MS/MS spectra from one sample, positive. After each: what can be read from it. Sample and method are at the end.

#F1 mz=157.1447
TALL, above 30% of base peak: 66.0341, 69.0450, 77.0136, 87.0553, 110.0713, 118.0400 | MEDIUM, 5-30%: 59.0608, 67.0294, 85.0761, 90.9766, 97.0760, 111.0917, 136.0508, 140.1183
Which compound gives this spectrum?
Best ion formula, uncertain: C7H17N4+. Retention time: 465 s.

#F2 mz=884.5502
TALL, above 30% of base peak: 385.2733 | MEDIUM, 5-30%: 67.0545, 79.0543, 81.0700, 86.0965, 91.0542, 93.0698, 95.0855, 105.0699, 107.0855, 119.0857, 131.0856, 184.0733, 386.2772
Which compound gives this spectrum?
Small ions: 131.0856 C10H11+, 119.0857 C9H11+, 107.0855 C8H11+, 105.0699 C8H9+, 95.0855 C7H11+, 93.0698 C7H9+, 91.0542 C7H7+, 86.0965 C5H12N+, 81.0700 C6H9+, 79.0543 C6H7+, 67.0545 C5H7+. Often a marker: 91.0542 (benzyl or tropylium); isomers are possible. No formula scored well. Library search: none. Retention time: 499 s.

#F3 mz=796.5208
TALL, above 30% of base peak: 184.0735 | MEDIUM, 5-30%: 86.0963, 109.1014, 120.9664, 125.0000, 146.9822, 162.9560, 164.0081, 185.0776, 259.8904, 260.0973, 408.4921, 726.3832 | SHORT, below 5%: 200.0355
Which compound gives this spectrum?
Small ions: 109.1014 C8H13+, 86.0963 C5H12N+. No formula scored well. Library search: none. Retention time: 375 s.

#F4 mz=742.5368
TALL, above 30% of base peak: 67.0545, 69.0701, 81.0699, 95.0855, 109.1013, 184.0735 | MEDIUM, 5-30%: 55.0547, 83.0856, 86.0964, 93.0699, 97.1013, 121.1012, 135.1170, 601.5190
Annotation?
Best ion formula, uncertain: C41H77NO8P+. Confidence 0.54. Retention time: 421 s.
Peak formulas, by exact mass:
- 601.5190 C39H69O4+ loss of C2H8NO4P
- 184.0735 C5H15NO4P+
- 135.1170 C10H15+
- 121.1012 C9H13+
- 109.1013 C8H13+
- 97.1013 C7H13+
- 95.0855 C7H11+
- 93.0699 C7H9+
- 86.0964 C5H12N+
- 83.0856 C6H11+
- 81.0699 C6H9+
- 69.0701 C5H9+
- 67.0545 C5H7+
- 55.0547 C4H7+

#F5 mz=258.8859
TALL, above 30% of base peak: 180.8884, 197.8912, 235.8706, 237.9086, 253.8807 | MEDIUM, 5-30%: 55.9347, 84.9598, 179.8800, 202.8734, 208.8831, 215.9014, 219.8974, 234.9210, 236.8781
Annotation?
Likely inorganic or metal-containing ion. Confidence 0.80. Retention time: 510 s.

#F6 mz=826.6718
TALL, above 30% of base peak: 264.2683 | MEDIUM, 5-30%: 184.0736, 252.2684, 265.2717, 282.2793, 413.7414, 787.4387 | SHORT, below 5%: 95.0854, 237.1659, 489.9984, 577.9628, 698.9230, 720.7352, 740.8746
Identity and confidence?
Likely the lipid HexCer 42:2;O3 (C48H91NO9, [M+H]+). Confidence 0.86. Retention time: 449 s.
Peak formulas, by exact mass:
- 282.2793 C18H36NO+
- 264.2683 C18H34N+
- 252.2684 C17H34N+
- 95.0854 C7H11+

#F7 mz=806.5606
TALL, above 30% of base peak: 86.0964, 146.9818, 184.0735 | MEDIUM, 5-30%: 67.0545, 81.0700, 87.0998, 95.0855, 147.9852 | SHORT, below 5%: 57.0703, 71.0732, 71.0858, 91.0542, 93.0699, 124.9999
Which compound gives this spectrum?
Small ions: 95.0855 C7H11+, 86.0964 C5H12N+, 81.0700 C6H9+, 67.0545 C5H7+. No formula scored well. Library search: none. Retention time: 495 s.

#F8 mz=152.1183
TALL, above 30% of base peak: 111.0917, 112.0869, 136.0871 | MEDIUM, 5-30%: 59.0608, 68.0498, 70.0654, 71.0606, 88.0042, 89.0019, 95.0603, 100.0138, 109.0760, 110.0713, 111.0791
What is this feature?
Best ion formula, uncertain: C8H14N3+. Confidence 0.71. Retention time: 477 s.
Peak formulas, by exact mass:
- 136.0871 C7H10N3+ loss of CH4
- 112.0869 C5H10N3+ loss of C3H4
- 111.0917 C6H11N2+ loss of C2H3N
- 110.0713 C5H8N3+ loss of C3H6
- 109.0760 C6H9N2+ loss of C2H5N
- 95.0603 C5H7N2+ loss of C3H7N
- 71.0606 C3H7N2+ loss of C5H7N
- 70.0654 C4H8N+ loss of C4H6N2
- 68.0498 C4H6N+ loss of C4H8N2
- 59.0608 C2H7N2+ loss of C6H7N

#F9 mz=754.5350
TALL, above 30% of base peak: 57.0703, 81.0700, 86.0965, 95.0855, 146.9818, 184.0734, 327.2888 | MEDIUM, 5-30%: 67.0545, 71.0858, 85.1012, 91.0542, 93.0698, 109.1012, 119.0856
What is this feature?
Best ion formula, uncertain: C40H78NNaO8P+. Confidence 0.65. Retention time: 497 s.
Peak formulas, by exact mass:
- 327.2888 C20H39O3+
- 146.9818 C2H5NaO4P+
- 119.0856 C9H11+
- 109.1012 C8H13+
- 95.0855 C7H11+
- 93.0698 C7H9+
- 91.0542 C7H7+
- 86.0965 C5H12N+
- 85.1012 C6H13+
- 81.0700 C6H9+
- 71.0858 C5H11+
- 67.0545 C5H7+
- 57.0703 C4H9+

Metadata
Instrument: Q Exactive
Run type: blank
Dataset: Mice GI lumen contents
Repository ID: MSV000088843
